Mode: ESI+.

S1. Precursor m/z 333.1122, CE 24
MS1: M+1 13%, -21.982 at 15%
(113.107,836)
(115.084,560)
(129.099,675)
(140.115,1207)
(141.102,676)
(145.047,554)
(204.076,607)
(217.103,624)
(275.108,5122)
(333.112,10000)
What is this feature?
No annotation. Eluted at 5.2 min.

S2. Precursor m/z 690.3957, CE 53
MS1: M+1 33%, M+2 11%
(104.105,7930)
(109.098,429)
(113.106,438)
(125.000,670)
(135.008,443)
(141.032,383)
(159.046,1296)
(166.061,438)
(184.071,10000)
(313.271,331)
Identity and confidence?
Probably PC 26:4;O3, C34H60NO11P, as [M+H]+. Eluted at 4.8 min.
Assigned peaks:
184.071 = C5H15NO4P+
166.061 = C5H13NO3P+
104.105 = C5H14NO+

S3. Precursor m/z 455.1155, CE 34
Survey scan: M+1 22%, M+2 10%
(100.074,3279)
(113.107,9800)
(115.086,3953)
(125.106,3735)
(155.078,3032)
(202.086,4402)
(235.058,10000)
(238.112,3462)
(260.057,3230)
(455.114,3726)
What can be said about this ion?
Low-mass fragments fit 125.106 C7H13N2+, 115.086 C5H11N2O+. Eluted at 5.1 min.

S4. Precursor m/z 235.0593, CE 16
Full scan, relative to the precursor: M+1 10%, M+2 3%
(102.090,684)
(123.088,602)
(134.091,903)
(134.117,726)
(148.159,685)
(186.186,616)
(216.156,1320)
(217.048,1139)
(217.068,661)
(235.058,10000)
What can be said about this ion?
Precursor loses H2O to 217.048. Low-mass fragments fit 102.090 C5H12NO+. Eluted at 4.8 min.

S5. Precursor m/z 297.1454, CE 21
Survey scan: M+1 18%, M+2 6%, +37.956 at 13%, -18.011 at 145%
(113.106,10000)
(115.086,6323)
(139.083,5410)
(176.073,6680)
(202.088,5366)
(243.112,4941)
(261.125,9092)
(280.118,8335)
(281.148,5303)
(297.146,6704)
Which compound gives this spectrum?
Precursor loses NH3 to 280.118, 3 H2O to 243.112. Low-mass fragments fit 113.106 C6H13N2+. Eluted at 5.2 min.

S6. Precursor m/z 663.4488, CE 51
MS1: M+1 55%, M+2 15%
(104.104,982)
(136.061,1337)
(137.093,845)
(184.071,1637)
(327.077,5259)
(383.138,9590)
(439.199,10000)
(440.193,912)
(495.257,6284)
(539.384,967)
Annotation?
The ion is C42H64O4P+. Eluted at 4.6 min.

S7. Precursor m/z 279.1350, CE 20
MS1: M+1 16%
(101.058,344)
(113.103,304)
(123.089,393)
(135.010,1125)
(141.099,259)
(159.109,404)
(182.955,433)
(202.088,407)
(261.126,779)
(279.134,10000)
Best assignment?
Low-mass fragments fit 101.058 C5H9O2+. Eluted at 5.2 min.

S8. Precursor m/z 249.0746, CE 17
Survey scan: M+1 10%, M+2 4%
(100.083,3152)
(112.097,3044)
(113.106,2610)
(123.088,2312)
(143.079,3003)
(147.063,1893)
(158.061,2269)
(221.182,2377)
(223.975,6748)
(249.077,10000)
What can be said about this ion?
Low-mass fragments fit 113.106 C6H13N2+. Eluted at 5.1 min.

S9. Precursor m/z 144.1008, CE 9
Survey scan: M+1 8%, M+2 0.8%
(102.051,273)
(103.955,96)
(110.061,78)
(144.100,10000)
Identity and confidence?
Ion formula probably C7H14NO2+. Eluted at 5.1 min.

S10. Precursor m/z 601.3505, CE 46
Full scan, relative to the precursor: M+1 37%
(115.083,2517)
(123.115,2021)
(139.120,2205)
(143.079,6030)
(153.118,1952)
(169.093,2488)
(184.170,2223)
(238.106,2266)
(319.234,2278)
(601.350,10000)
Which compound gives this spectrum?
Low-mass fragments fit 143.079 C6H11N2O2+, 123.115 C9H15+. Eluted at 5.2 min.

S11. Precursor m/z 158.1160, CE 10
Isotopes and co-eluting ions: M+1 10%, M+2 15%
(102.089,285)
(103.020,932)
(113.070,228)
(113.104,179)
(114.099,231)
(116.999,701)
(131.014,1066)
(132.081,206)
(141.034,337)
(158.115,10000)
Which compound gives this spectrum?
Ion formula probably C8H16NO2+. This scan alone may not settle the call. Eluted at 4.8 min.

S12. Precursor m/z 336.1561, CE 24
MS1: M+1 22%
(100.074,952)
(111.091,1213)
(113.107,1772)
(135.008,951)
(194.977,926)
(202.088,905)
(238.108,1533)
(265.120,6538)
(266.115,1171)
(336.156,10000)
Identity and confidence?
Ranked ion formulas (unconfirmed): C13H26N3O5S+, score 0.61. If right, neutral C13H25N3O5S, [M+H]+. If C13H26N3O5S+: peaks explained: 265.120 C10H21N2O4S+, 238.108 C9H20NO4S+, 202.088 C9H16NO2S+, 111.091 C6H11N2+, 100.074 C5H10NO+. Eluted at 5.2 min.

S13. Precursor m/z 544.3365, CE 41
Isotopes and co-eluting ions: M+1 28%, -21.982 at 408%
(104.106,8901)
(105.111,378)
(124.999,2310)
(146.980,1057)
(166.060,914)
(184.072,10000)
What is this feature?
Probably LPC 20:4, C28H50NO7P, as [M+H]+. Eluted at 4.7 min.
Assigned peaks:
184.072 = C5H15NO4P+
124.999 = C2H6O4P+
104.106 = C5H14NO+

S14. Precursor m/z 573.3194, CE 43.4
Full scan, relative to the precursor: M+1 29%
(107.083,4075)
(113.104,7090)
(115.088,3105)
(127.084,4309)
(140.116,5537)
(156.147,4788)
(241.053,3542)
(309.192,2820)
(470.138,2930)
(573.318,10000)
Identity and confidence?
Low-mass fragments fit 156.147 C8H18N3+, 140.116 C7H14N3+. Eluted at 5.3 min.

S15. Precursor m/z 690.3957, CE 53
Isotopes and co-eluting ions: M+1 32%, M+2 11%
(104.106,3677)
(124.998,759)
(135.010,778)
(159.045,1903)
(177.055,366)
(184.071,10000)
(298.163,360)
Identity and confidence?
Probably PC 26:4;O3, C34H60NO11P, as [M+H]+. Eluted at 4.6 min.
Assigned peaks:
184.071 = C5H15NO4P+
124.998 = C2H6O4P+
104.106 = C5H14NO+

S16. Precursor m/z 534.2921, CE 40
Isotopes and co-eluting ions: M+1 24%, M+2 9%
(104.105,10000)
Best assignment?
Probably LPC 16:0, C24H50NO7P, as [M+K]+. Eluted at 4.7 min.
Assigned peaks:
104.105 = C5H14NO+

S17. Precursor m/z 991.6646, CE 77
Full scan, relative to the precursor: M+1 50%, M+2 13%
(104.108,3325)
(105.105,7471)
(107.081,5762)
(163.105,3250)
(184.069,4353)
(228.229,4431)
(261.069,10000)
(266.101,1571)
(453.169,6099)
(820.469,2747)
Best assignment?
Probably LPC 16:0, C24H50NO7P, as [2M+H]+. Another ion of the same compound would help confirm this. Eluted at 4.8 min.
Assigned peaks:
266.101 = C16H14N2O2+•
261.069 = C9H13N2O7+
228.229 = C14H30NO+
163.105 = C6H15N2O3+

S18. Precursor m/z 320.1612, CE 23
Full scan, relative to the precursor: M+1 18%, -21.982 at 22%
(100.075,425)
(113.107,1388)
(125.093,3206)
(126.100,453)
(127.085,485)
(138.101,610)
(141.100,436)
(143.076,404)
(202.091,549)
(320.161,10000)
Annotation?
Low-mass fragments fit 138.101 C7H12N3+, 113.107 C6H13N2+, 100.075 C5H10NO+. Eluted at 5.3 min.

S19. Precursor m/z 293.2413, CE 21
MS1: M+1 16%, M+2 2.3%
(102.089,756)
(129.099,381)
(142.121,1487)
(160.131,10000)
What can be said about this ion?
Tentatively Edetol, CC(O)CN(CCN(CC(C)O)CC(C)O)CC(C)O (C14H32N2O4, [M+H]+). Likely class: Organonitrogen compounds. Eluted at 5.2 min.
Ranked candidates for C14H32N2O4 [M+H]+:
Edetol, CC(O)CN(CCN(CC(C)O)CC(C)O)CC(C)O (52%)
not listed (48%)
Assigned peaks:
160.131 = C8H18NO2+
142.121 = C8H16NO+
102.089 = C5H12NO+

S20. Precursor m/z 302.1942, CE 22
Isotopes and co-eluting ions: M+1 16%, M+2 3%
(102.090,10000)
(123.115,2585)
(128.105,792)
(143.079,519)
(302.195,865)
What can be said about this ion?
Tentatively CC1(C)CC(OC(=O)CCC(=O)O)CC(C)(C)N1CCO or a related isomer (C15H27NO5, [M+H]+). Eluted at 5.1 min.
Ranked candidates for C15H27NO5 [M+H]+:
CC1(C)CC(OC(=O)CCC(=O)O)CC(C)(C)N1CCO (37%)
CC1(C)CC(O)CC(C)(C)N1CCOC(=O)CCC(=O)O (5%)
CCON1C(C)(C)CC(OC(=O)CCC(=O)O)CC1(C)C (4%)
CC(O)N1C(C)(C)CC(OC(=O)CCC(=O)O)CC1(C)C (3%)
not listed (51%)
Assigned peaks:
302.195 = C15H28NO5+ precursor
128.105 = C7H14NO+
123.115 = C9H15+
102.090 = C5H12NO+

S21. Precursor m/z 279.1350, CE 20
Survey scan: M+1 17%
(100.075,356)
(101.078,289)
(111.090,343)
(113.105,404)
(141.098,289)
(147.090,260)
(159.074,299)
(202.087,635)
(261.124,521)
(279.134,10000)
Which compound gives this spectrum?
Precursor loses H2O to 261.124. Low-mass fragments fit 159.074 C6H11N2O3+, 147.090 C9H11N2+, 111.090 C6H11N2+. Eluted at 4.9 min.

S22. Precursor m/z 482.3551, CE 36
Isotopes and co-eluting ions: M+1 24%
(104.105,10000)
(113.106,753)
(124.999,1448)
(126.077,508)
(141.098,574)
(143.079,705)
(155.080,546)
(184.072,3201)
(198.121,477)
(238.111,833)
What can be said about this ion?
Probably LPC O-16:0, C24H52NO6P, as [M+H]+. This scan alone may not settle the call. Eluted at 4.9 min.
Assigned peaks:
184.072 = C5H15NO4P+
124.999 = C2H6O4P+
104.105 = C5H14NO+

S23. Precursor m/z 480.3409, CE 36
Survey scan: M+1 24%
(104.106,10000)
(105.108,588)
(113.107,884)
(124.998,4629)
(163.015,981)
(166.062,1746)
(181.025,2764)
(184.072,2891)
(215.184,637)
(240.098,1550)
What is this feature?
Ion C24H51NO6P+, likely [M+H]+ of C24H50NO6P; structure open. Likely class: Glycerophospholipids. This scan alone may not settle the call. Eluted at 4.5 min.
Assigned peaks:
240.098 = C8H19NO5P+
181.025 = C5H10O5P+
124.998 = C2H6O4P+
104.106 = C5H14NO+

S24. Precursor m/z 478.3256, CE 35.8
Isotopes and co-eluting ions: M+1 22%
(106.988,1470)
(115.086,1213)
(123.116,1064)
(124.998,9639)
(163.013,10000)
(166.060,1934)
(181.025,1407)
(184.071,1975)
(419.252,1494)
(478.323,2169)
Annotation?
A weak lead: LPC 16:0, C24H50NO7P, [M+H-H2O]+. This scan alone may not settle the call. Eluted at 4.7 min.
Assigned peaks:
478.323 = C24H49NO6P+ precursor
419.252 = C21H40O6P+ loss of C3H9N
184.071 = C5H15NO4P+
166.060 = C5H13NO3P+
163.013 = C5H8O4P+
124.998 = C2H6O4P+
123.116 = C9H15+
106.988 = C2H4O3P+

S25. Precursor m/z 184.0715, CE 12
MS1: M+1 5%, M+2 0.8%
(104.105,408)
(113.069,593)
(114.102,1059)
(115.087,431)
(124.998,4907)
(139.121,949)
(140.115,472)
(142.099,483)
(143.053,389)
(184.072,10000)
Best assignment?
The ion is C5H15NO4P+. This scan alone may not settle the call. Eluted at 4.5 min.
Assigned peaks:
184.072 = C5H15NO4P+ precursor
124.998 = C2H6O4P+ loss of C3H9N
104.105 = C5H14NO+ loss of HPO3

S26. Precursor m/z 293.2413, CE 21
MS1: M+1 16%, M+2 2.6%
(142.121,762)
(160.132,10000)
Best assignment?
Tentatively Edetol, CC(O)CN(CCN(CC(C)O)CC(C)O)CC(C)O (C14H32N2O4, [M+H]+). Likely class: Organonitrogen compounds. Eluted at 4.9 min.
Ranked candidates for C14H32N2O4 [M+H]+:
Edetol, CC(O)CN(CCN(CC(C)O)CC(C)O)CC(C)O (52%)
not listed (48%)
Assigned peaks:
160.132 = C8H18NO2+
142.121 = C8H16NO+

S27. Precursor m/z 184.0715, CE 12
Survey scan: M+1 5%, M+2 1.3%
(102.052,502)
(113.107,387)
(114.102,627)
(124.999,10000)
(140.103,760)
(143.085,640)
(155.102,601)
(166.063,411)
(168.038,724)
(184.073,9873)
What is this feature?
The ion is C5H15NO4P+. This scan alone may not settle the call. Eluted at 4.7 min.
Assigned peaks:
184.073 = C5H15NO4P+ precursor
124.999 = C2H6O4P+ loss of C3H9N

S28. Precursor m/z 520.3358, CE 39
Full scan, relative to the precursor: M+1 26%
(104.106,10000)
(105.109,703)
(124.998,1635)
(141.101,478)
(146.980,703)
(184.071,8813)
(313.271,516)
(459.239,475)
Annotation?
Ion C26H51NO7P+, likely [M+H]+ of C26H50NO7P; structure open. Likely class: Glycerophospholipids. Eluted at 4.9 min.
Assigned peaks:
313.271 = C19H37O3+
184.071 = C5H15NO4P+
124.998 = C2H6O4P+
104.106 = C5H14NO+

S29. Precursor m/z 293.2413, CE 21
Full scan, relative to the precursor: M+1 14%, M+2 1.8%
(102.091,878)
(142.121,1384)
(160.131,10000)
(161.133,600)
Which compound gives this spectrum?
Tentatively Edetol, CC(O)CN(CCN(CC(C)O)CC(C)O)CC(C)O (C14H32N2O4, [M+H]+). Likely class: Organonitrogen compounds. Eluted at 4.6 min.
Ranked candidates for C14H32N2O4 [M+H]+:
Edetol, CC(O)CN(CCN(CC(C)O)CC(C)O)CC(C)O (53%)
not listed (47%)
Assigned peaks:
160.131 = C8H18NO2+
142.121 = C8H16NO+
102.091 = C5H12NO+

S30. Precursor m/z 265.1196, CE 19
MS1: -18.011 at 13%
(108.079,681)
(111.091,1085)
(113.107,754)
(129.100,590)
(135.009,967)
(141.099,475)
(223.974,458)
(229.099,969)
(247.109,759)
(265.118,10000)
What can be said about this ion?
The ion is C18H17O2+. This scan alone may not settle the call. Eluted at 5.3 min.

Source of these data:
Species: Homo sapiens
Acquired on: Agilent 6550 QTOF
Run details: material: follicular fluid; clinical group: unexplained infertility; method: HILIC positive mode; sample source: Follicular fluid; fertility status: UI
Dataset: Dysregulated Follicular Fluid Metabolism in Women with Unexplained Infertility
